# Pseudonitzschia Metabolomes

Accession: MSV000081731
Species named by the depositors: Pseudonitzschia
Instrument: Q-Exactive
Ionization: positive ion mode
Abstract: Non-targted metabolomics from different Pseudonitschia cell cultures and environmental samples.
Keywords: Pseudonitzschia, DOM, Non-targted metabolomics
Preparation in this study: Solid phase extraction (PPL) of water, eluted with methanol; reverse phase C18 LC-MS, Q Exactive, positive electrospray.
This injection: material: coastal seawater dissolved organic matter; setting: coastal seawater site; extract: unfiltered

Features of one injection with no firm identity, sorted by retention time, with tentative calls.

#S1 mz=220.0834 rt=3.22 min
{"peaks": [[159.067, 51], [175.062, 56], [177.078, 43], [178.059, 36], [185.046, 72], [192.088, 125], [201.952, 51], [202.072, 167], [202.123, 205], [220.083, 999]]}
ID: No confident match or formula.

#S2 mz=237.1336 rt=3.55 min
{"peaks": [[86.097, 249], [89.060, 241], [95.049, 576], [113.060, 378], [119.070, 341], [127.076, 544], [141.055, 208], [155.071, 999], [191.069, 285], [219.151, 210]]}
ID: Low-mass fragments fit 119.070 C5H11O3+, 89.060 C4H9O2+, 86.097 C5H12N+. Commonly read as 89.060 (polyethylene glycol unit), 86.097 (leucine or isoleucine immonium), though other structures fit.

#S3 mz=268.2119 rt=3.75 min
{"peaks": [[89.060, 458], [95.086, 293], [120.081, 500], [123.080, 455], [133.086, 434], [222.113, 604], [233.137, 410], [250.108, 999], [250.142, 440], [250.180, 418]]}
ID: Not annotated.

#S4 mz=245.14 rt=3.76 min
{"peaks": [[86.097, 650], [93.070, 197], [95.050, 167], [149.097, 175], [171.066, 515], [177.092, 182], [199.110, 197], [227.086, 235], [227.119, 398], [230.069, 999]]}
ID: Low-mass fragments fit 95.050 C6H7O+, 93.070 C7H9+, 86.097 C5H12N+. Commonly read as 86.097 (leucine or isoleucine immonium), though other structures fit.

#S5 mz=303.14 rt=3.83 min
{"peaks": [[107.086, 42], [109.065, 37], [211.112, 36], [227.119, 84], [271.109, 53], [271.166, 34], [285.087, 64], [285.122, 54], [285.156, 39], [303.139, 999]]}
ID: Low-mass fragments fit 109.065 C7H9O+, 107.086 C8H11+.

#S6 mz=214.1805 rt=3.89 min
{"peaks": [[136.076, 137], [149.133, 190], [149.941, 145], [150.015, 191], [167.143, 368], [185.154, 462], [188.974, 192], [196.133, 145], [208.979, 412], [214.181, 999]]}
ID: Low-mass fragments fit 167.143 C11H19O+.

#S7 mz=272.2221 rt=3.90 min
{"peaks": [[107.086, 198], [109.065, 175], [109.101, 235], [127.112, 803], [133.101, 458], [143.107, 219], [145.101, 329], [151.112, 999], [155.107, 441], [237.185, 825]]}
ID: Low-mass fragments fit 155.107 C9H15O2+, 143.107 C8H15O2+, 127.112 C8H15O+, 109.101 C8H13+.

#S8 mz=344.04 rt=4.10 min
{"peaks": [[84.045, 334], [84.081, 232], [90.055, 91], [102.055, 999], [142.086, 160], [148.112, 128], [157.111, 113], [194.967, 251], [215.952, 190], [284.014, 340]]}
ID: Low-mass fragments fit 142.086 C7H12NO2+, 102.055 C4H8NO2+, 90.055 C3H8NO2+, 84.081 C5H10N+, 84.045 C4H6NO+. Commonly read as 84.081 (lysine or pipecolate immonium), 84.045 (glutamate or glutamine fragment), though other structures fit.

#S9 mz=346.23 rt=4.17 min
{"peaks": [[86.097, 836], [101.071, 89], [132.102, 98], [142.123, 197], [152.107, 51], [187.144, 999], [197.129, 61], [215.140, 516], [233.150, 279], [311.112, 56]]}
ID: Low-mass fragments fit 132.102 C6H14NO2+, 101.071 C4H9N2O+, 86.097 C5H12N+. Commonly read as 86.097 (leucine or isoleucine immonium), though other structures fit.

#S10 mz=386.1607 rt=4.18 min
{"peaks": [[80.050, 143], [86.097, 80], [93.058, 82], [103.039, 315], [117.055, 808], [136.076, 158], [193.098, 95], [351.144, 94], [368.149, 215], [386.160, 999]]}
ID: Low-mass fragments fit 117.055 C5H9O3+, 103.039 C4H7O3+, 86.097 C5H12N+, 80.050 C5H6N+.

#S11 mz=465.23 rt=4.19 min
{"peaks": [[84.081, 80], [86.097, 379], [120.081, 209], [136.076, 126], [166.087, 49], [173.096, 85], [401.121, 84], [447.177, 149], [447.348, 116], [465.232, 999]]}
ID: Low-mass fragments fit 136.076 C8H10NO+, 120.081 C8H10N+, 86.097 C5H12N+, 84.081 C5H10N+. Commonly read as 136.076 (tyrosine immonium), 120.081 (phenylalanine immonium), 86.097 (leucine or isoleucine immonium), though other structures fit.

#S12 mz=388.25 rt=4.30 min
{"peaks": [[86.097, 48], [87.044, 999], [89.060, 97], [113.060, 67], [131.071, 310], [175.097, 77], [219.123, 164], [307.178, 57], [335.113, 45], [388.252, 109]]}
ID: Low-mass fragments fit 131.071 C6H11O3+, 113.060 C6H9O2+, 89.060 C4H9O2+, 87.044 C4H7O2+.

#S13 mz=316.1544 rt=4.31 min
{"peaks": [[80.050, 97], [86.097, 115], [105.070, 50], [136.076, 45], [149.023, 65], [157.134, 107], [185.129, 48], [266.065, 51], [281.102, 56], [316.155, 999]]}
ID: Low-mass fragments fit 157.134 C8H17N2O+, 136.076 C8H10NO+, 105.070 C8H9+, 86.097 C5H12N+, 80.050 C5H6N+. Commonly read as 136.076 (tyrosine immonium), 86.097 (leucine or isoleucine immonium), though other structures fit.

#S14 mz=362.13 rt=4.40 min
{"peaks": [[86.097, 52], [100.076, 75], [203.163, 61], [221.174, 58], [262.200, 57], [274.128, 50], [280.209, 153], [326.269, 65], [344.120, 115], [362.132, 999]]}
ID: Low-mass fragments fit 100.076 C5H10NO+, 86.097 C5H12N+. Commonly read as 86.097 (leucine or isoleucine immonium), though other structures fit.

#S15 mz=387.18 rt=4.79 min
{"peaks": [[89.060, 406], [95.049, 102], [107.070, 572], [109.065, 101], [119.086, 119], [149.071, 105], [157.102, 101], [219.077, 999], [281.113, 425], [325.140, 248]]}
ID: Low-mass fragments fit 157.102 C12H13+, 119.086 C9H11+, 109.065 C7H9O+, 107.070 C4H11O3+, 95.049 C6H7O+, 89.060 C4H9O2+. Commonly read as 89.060 (polyethylene glycol unit), though other structures fit.

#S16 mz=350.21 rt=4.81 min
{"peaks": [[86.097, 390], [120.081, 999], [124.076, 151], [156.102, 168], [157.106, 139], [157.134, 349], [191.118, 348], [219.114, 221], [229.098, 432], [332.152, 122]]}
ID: Low-mass fragments fit 157.134 C8H17N2O+, 156.102 C8H14NO2+, 124.076 C7H10NO+, 120.081 C8H10N+, 86.097 C5H12N+. Commonly read as 120.081 (phenylalanine immonium), 86.097 (leucine or isoleucine immonium), though other structures fit.

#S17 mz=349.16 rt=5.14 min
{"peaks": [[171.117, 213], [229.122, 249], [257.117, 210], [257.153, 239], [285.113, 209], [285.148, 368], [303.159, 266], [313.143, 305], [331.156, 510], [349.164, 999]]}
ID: Low-mass fragments fit 171.117 C13H15+.

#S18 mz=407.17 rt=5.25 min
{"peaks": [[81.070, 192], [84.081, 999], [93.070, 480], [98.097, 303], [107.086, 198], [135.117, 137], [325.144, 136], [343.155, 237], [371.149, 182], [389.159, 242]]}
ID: Low-mass fragments fit 135.117 C10H15+, 107.086 C8H11+, 98.097 C6H12N+, 93.070 C7H9+, 84.081 C5H10N+, 81.070 C6H9+. Commonly read as 84.081 (lysine or pipecolate immonium), though other structures fit.

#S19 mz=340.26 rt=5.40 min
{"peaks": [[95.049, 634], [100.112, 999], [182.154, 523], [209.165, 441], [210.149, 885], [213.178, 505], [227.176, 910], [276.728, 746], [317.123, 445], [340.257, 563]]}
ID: Low-mass fragments fit 100.112 C6H14N+, 95.049 C6H7O+.

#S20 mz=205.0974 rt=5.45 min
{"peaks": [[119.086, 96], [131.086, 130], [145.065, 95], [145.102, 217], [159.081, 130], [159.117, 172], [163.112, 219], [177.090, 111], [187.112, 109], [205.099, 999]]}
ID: Low-mass fragments fit 131.086 C10H11+, 119.086 C9H11+.

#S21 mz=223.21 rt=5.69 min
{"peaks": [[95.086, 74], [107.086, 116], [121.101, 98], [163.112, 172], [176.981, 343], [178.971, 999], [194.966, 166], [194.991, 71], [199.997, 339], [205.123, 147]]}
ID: Unassigned.

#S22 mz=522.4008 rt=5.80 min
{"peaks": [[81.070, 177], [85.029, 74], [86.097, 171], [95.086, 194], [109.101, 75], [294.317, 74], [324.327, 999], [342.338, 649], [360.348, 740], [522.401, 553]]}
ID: Low-mass fragments fit 109.101 C8H13+, 95.086 C7H11+, 86.097 C5H12N+, 85.029 C4H5O2+, 81.070 C6H9+. Commonly read as 86.097 (leucine or isoleucine immonium), though other structures fit.

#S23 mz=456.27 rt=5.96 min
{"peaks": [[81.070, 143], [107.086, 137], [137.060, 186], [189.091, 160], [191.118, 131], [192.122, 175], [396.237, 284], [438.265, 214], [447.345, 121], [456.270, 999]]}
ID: Low-mass fragments fit 107.086 C8H11+, 81.070 C6H9+.

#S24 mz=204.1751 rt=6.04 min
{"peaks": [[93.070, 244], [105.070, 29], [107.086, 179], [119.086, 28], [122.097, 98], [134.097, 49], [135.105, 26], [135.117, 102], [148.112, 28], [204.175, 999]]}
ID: Low-mass fragments fit 148.112 C10H14N+, 135.117 C10H15+, 134.097 C9H12N+, 122.097 C8H12N+, 119.086 C9H11+, 107.086 C8H11+, 105.070 C8H9+, 93.070 C7H9+.

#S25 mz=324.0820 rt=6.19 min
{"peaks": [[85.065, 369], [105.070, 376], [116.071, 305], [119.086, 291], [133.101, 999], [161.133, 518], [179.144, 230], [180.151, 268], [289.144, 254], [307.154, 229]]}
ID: Low-mass fragments fit 119.086 C9H11+, 116.071 C5H10NO2+, 105.070 C8H9+, 85.065 C5H9O+.

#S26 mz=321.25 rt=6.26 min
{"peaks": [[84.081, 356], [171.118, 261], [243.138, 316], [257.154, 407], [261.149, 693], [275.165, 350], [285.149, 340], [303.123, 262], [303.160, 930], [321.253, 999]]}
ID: Low-mass fragments fit 84.081 C5H10N+. Commonly read as 84.081 (lysine or pipecolate immonium), though other structures fit.

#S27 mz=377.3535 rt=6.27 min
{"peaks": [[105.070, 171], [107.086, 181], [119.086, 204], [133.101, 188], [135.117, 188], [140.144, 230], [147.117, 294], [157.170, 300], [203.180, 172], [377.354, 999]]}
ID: Low-mass fragments fit 157.170 C9H21N2+, 147.117 C11H15+, 140.144 C9H18N+, 135.117 C10H15+, 133.101 C10H13+, 119.086 C9H11+, 107.086 C8H11+, 105.070 C8H9+.

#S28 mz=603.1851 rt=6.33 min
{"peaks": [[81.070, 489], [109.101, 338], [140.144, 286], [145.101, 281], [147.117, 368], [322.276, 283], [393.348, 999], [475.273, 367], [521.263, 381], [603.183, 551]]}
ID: Low-mass fragments fit 147.117 C11H15+, 145.101 C11H13+, 140.144 C9H18N+, 109.101 C8H13+, 81.070 C6H9+.

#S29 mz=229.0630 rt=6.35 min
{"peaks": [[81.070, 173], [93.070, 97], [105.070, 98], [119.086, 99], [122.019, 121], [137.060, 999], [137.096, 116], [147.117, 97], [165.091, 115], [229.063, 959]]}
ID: Low-mass fragments fit 137.096 C9H13O+, 119.086 C9H11+, 105.070 C8H9+, 93.070 C7H9+, 81.070 C6H9+.

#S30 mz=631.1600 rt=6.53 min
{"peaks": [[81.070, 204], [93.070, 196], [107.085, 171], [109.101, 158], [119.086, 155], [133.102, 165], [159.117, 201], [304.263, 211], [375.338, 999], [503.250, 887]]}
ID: Low-mass fragments fit 159.117 C12H15+, 133.102 C10H13+, 119.086 C9H11+, 109.101 C8H13+, 107.085 C8H11+, 93.070 C7H9+, 81.070 C6H9+.

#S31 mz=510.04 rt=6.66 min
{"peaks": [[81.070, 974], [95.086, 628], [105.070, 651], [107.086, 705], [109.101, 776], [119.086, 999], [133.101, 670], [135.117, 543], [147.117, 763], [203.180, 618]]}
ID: Low-mass fragments fit 147.117 C11H15+, 135.117 C10H15+, 133.101 C10H13+, 119.086 C9H11+, 109.101 C8H13+, 107.086 C8H11+, 105.070 C8H9+, 95.086 C7H11+, 81.070 C6H9+.

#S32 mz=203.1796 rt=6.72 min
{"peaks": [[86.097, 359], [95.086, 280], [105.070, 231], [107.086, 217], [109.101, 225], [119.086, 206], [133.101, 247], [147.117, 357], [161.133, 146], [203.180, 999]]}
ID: Low-mass fragments fit 161.133 C12H17+, 147.117 C11H15+, 133.101 C10H13+, 119.086 C9H11+, 109.101 C8H13+, 107.086 C8H11+, 105.070 C8H9+, 95.086 C7H11+.

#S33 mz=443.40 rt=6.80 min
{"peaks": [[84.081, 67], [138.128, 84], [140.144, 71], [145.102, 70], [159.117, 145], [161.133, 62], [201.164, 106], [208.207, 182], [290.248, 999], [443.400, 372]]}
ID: Low-mass fragments fit 161.133 C12H17+, 159.117 C12H15+, 145.102 C11H13+, 140.144 C9H18N+, 138.128 C9H16N+, 84.081 C5H10N+.

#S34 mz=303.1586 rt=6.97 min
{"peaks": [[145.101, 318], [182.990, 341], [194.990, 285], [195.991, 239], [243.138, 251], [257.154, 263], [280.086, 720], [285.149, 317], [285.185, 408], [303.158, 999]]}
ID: Low-mass fragments fit 145.101 C11H13+.
